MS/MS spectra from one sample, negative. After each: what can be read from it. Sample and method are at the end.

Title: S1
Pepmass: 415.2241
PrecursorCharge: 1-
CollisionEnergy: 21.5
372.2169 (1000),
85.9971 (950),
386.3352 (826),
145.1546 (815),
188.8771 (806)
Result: Ion formula probably C23H31N2O5-. Some main peaks are unassigned, so the spectrum may be mixed. RT = 15.8 min

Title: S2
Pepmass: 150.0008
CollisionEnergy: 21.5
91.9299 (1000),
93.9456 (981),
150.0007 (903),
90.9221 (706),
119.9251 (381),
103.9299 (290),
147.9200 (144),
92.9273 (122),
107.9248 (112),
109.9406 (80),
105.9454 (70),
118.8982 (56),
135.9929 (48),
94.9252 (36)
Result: Likely inorganic or metal-containing ion. Confidence 0.80. The spectrum may be mixed. RT = 15.7 min

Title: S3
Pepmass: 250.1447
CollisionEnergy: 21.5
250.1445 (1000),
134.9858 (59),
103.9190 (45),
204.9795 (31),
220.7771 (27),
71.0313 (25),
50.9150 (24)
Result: Likely inorganic or metal-containing ion. A better scan would help confirm this. Confidence 0.78. RT = 15.8 min

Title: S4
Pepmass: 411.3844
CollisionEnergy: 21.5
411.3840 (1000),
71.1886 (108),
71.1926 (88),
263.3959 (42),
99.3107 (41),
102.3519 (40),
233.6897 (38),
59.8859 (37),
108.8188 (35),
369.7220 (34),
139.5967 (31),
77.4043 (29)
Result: Ion formula probably C26H51O3-. A better scan would help confirm this. RT = 15.8 min

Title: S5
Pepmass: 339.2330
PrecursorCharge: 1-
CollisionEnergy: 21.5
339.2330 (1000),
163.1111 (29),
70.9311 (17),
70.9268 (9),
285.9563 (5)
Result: Ion formula C23H31O2-; adduct and structure open. A better scan would help confirm this. RT = 15.7 min

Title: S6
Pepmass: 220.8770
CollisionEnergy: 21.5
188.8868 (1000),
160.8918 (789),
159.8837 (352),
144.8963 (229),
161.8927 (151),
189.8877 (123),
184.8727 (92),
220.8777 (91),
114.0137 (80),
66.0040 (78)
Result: Likely inorganic or metal-containing ion. Confidence 0.80. RT = 15.6 min

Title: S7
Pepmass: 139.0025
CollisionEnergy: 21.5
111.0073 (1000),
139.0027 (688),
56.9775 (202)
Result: Likely inorganic or metal-containing ion. A better scan would help confirm this. Confidence 0.78. RT = 15.7 min

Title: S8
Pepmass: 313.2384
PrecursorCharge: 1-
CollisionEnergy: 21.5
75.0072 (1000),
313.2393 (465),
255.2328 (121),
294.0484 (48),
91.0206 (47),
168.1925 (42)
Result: Likely formula C18H34O4 ([M-H]-, ion C18H33O4-). Some main peaks are unassigned, so the spectrum may be mixed. RT = 15.6 min

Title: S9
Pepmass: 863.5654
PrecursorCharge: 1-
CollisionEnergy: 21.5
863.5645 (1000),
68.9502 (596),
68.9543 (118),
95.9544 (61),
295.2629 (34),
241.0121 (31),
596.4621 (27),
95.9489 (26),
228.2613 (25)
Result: Ion formula probably C45H84O13P-. RT = 15.7 min

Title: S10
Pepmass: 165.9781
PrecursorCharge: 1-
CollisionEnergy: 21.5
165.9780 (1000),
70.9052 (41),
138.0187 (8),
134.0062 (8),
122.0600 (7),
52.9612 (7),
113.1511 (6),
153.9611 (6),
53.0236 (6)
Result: Likely inorganic or metal-containing ion. A better scan would help confirm this. Confidence 0.78. RT = 15.7 min

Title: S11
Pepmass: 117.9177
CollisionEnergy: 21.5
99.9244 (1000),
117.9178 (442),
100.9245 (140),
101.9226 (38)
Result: Likely inorganic or metal-containing ion. A better scan would help confirm this. Confidence 0.78. The spectrum may be mixed. RT = 15.7 min

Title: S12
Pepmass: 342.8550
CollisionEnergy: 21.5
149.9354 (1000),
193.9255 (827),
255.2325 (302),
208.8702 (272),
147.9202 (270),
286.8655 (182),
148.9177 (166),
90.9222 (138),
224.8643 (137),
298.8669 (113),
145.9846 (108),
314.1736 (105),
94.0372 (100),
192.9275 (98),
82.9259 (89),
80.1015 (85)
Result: Likely inorganic or metal-containing ion. Confidence 0.80. RT = 15.8 min

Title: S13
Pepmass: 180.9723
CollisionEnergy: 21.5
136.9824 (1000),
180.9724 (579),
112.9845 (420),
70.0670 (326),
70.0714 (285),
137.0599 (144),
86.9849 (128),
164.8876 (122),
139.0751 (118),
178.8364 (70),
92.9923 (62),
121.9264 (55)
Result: Likely inorganic or metal-containing ion. A better scan would help confirm this. Confidence 0.78. The spectrum may be mixed. RT = 15.8 min

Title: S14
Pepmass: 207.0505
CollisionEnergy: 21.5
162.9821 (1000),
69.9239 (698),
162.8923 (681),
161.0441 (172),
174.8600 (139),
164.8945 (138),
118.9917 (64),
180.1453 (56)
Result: Likely inorganic or metal-containing ion. Confidence 0.80. The spectrum may be mixed. RT = 15.8 min

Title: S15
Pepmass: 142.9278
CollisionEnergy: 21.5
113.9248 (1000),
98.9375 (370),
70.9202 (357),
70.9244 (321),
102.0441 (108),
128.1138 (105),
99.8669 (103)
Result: Likely inorganic or metal-containing ion. Confidence 0.80. The spectrum may be mixed. RT = 15.7 min

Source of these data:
Organism or sample type: Solanum lycopersicum
Acquired on: Thermo Q Exactive Plus Orbitrap
Material: roots
Extract: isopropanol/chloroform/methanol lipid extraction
Strain: Moneymaker
Method: C30 reversed phase, negative mode
Treatment: hypoxia (48 h waterlogging)
Sample: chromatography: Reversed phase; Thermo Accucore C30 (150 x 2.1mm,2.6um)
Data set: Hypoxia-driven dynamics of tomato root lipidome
